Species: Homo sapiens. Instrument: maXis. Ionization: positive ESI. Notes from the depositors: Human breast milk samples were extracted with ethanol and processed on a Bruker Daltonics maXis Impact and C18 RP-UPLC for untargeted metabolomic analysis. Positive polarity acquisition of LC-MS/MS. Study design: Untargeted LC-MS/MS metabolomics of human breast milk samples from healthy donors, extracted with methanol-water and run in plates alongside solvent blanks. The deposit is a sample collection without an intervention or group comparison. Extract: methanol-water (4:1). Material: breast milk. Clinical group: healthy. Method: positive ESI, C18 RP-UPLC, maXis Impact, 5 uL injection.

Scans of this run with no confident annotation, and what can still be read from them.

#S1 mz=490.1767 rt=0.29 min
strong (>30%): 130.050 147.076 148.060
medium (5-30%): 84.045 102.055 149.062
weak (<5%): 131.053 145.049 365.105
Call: Likely magnesium adduct ion: MgC17H30N4O11+. Confidence 0.56.

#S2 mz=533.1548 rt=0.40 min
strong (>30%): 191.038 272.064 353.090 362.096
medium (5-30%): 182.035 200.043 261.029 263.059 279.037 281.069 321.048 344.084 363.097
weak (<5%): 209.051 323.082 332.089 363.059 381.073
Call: Neutral losses: C6H12O6 to 353.090. Ranked ion formulas (unconfirmed): C20H29N4O11S+ 0.14. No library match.

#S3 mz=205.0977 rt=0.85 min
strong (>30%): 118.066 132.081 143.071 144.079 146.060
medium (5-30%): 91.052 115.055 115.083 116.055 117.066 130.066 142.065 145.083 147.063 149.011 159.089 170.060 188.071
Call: The ion is C11H13N2O2+. This scan alone may not settle the call.

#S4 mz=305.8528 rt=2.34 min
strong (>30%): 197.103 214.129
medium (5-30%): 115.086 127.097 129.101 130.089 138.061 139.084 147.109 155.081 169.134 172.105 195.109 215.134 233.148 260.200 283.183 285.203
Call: No confident formula. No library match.

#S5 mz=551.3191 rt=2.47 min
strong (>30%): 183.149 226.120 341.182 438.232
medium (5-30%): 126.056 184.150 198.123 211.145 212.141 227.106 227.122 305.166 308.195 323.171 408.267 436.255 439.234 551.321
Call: C26H43N6O7+; most likely C26H42N6O7 as [M+H]+. No structure assigned. Class: Polypeptides. Confidence 0.98.
Structure candidates for C26H42N6O7 [M+H]+, most likely first: 0.08 CCC(C)C(N)C(=O)N1CCCC1C(=O)N1CCCC1C(=O)NC(CCC(N)=O)C(=O)N1CCCC1C(=O)O (in silico); 0.04 CC(C)CC(N)C(=O)N1CCCC1C(=O)N1CCCC1C(=O)NC(CCC(N)=O)C(=O)N1CCCC1C(=O)O (in silico); 0.88 none of these
Fragment ions: 551.321 C26H43N6O7+ (precursor); 436.255 C21H34N5O5+ (C5H9NO2 lost); 341.182 C15H25N4O5+; 323.171 C15H23N4O4+; 227.106 C15H15O2+; 198.123 C9H16N3O2+; 126.056 C6H8NO2+

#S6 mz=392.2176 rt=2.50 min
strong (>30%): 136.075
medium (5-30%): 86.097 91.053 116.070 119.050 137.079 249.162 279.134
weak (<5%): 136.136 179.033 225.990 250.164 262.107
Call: Tentatively Ile-Tyr-Pro, CCC(C)C(N)C(=O)NC(Cc1ccc(O)cc1)C(=O)N1CCCC1C(=O)O or a related isomer (C20H29N3O5, [M+H]+). Class: Carboxylic acids and derivatives. Confidence 0.52.
Structure candidates for C20H29N3O5 [M+H]+, most likely first: 0.06 Leu-Tyr-Pro, CC(C)CC(N)C(=O)NC(Cc1ccc(O)cc1)C(=O)N1CCCC1C(=O)O; 0.04 Ile-Tyr-Pro, CCC(C)C(N)C(=O)NC(Cc1ccc(O)cc1)C(=O)N1CCCC1C(=O)O; 0.90 none of these
Fragment ions: 279.134 C14H19N2O4+ (C6H11NO lost); 136.075 C8H10NO+; 119.050 C8H7O+; 116.070 C5H10NO2+; 91.053 C7H7+; 86.097 C5H12N+

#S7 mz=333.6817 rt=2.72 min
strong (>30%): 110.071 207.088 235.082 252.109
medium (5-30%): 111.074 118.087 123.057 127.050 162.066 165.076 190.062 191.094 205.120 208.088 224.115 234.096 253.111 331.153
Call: By mass alone: 127.050 C5H7N2O2+, 118.087 C5H12NO2+. No confident formula. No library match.

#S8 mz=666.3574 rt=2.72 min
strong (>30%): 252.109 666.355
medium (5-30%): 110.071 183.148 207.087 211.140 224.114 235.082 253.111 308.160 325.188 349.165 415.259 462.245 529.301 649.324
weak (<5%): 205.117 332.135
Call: C29H48N9O9+; most likely C29H47N9O9 as [M+H]+. No structure assigned. Class: Polypeptides. Confidence 0.87.
Structure candidates for C29H47N9O9 [M+H]+, most likely first: 0.08 CCC(C)C(NC(=O)C1CCCN1C(=O)C(CC(N)=O)NC(=O)C(N)Cc1cnc[nH]1)C(=O)NC(CO)C(=O)NC(C(=O)O)C(C)C (in silico); 0.05 CC(C)CC(NC(=O)C1CCCN1C(=O)C(CC(N)=O)NC(=O)C(N)Cc1cnc[nH]1)C(=O)NC(CO)C(=O)NC(C(=O)O)C(C)C (in silico); 0.87 none of these
Fragment ions: 666.355 C29H48N9O9+ (precursor); 415.259 C24H35N2O4+; 224.114 C9H14N5O2+; 110.071 C5H8N3+

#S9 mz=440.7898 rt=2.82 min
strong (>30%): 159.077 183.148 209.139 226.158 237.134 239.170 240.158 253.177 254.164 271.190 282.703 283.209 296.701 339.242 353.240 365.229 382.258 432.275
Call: No confident formula. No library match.

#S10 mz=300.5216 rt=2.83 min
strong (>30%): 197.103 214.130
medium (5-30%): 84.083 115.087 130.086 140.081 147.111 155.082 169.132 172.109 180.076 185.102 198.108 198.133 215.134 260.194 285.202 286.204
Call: No confident formula. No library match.

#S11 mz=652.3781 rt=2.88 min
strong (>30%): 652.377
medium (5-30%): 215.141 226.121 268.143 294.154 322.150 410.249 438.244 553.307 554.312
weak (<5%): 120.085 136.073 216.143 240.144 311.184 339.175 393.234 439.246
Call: No confident formula. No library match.

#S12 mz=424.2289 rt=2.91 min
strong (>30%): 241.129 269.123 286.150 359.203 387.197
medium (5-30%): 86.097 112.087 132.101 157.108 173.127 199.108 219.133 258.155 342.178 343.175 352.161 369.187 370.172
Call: By mass alone: 157.108 C6H13N4O+, 86.097 C5H12N+. No confident formula. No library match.

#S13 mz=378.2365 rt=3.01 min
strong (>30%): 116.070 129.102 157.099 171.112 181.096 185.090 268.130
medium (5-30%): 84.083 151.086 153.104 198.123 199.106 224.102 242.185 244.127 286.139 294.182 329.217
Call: By mass alone: 116.070 C5H10NO2+. No confident formula. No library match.

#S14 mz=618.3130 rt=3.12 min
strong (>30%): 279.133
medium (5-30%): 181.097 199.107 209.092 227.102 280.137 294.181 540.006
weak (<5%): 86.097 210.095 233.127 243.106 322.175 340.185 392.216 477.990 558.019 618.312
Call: Tentatively CC(C)CC(NC(=O)C(CCC(=O)O)NC(=O)C1CCCN1)C(=O)N1CCCC1C(=O)NC(Cc1ccc(O)cc1)C(=O)O or a related isomer (C30H43N5O9, [M+H]+). Confidence 0.52.
Structure candidates for C30H43N5O9 [M+H]+, most likely first: 0.08 CC(C)CC(NC(=O)C(CCC(=O)O)NC(=O)C1CCCN1)C(=O)N1CCCC1C(=O)NC(Cc1ccc(O)cc1)C(=O)O; 0.05 CC(C)CC(NC(=O)C1CCCN1C(=O)C(N)CCC(=O)O)C(=O)N1CCCC1C(=O)NC(Cc1ccc(O)cc1)C(=O)O (in silico); 0.04 CCC(C)C(NC(=O)C1CCCN1C(=O)C(N)CCC(=O)O)C(=O)N1CCCC1C(=O)NC(Cc1ccc(O)cc1)C(=O)O (in silico); 0.83 none of these
Fragment ions: 618.312 C30H44N5O9+ (precursor); 340.185 C16H26N3O5+; 294.181 C15H24N3O3+; 279.133 C14H19N2O4+; 227.102 C10H15N2O4+; 209.092 C10H13N2O3+; 199.107 C9H15N2O3+; 181.097 C9H13N2O2+

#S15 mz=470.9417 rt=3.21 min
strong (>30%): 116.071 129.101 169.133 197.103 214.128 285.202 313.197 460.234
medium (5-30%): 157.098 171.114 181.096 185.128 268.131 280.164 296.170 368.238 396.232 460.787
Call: By mass alone: 116.071 C5H10NO2+. No confident formula. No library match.

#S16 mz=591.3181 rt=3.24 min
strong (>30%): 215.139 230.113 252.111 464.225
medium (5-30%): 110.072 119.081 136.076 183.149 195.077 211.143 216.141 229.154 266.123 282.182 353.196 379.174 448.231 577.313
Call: By mass alone: 136.076 C8H10NO+, 119.081 C4H11N2O2+. No confident formula. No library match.

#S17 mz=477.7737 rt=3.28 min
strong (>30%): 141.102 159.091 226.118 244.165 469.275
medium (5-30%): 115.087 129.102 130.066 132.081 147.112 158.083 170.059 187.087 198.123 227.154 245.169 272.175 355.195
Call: By mass alone: 159.091 C10H11N2+, 147.112 C6H15N2O2+, 141.102 C7H13N2O+, 132.081 C9H10N+, 130.066 C9H8N+, 115.087 C5H11N2O+. No confident formula. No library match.

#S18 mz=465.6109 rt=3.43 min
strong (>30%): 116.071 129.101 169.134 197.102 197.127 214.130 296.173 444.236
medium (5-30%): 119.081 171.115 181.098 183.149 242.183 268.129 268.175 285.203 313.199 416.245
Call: By mass alone: 169.134 C9H17N2O+, 119.081 C4H11N2O2+, 116.071 C5H10NO2+. No confident formula. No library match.

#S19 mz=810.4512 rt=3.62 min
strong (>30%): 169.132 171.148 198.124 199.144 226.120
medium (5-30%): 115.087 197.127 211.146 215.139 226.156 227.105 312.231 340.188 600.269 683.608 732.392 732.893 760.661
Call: By mass alone: 115.087 C5H11N2O+. No confident formula. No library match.

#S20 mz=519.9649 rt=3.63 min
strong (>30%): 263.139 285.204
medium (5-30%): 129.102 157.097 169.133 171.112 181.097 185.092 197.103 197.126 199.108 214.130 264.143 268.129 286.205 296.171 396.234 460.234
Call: By mass alone: 129.102 C6H13N2O+. No confident formula. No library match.

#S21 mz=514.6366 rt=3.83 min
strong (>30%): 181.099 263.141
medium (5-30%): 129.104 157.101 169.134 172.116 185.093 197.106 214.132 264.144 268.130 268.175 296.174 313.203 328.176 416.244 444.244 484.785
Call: By mass alone: 169.134 C9H17N2O+, 157.101 C12H13+. No confident formula. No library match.

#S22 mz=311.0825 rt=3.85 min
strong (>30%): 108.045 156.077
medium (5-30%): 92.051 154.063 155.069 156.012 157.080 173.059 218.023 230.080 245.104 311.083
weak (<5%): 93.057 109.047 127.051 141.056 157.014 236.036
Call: [M+H]+ of C12H14N4O4S, probably Sulfadimethoxine, COc1cc(NS(=O)(=O)c2ccc(N)cc2)nc(OC)n1. Class: Benzene and substituted derivatives. Confidence 0.79.
Structure candidates for C12H14N4O4S [M+H]+, most likely first: 0.79 Sulfadimethoxine, COc1cc(NS(=O)(=O)c2ccc(N)cc2)nc(OC)n1; 0.09 sulphamoprine, COc1cc(OC)nc(NS(=O)(=O)c2ccc(N)cc2)n1; 0.05 Sulfadoxine, COc1ncnc(NS(=O)(=O)c2ccc(N)cc2)c1OC; 0.07 none of these
Fragment ions: 311.083 C12H15N4O4S+ (precursor); 245.104 C12H13N4O2+ (H2O2S lost); 218.023 C6H8N3O4S+ from *S(=O)(=O)Nc1cc(OC)nc(OC)n1; 156.077 C6H10N3O2+ from *Nc1cc(OC)nc(OC)n1; 156.012 C6H6NO2S+ from *S(=O)(=O)c1ccc(N)cc1; 154.063 C8H10O3+•; 108.045 C6H6NO+

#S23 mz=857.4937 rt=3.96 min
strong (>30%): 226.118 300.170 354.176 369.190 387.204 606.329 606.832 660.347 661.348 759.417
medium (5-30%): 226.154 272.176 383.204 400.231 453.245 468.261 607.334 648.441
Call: No confident formula. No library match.

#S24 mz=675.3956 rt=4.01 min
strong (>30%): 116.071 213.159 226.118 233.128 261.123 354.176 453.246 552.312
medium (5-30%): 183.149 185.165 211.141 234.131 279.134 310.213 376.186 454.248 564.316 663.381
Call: By mass alone: 116.071 C5H10NO2+. No confident formula. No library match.

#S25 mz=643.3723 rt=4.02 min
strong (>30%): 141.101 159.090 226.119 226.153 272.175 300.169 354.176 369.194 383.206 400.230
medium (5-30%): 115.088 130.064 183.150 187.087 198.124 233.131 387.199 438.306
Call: By mass alone: 130.064 C9H8N+. No confident formula. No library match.
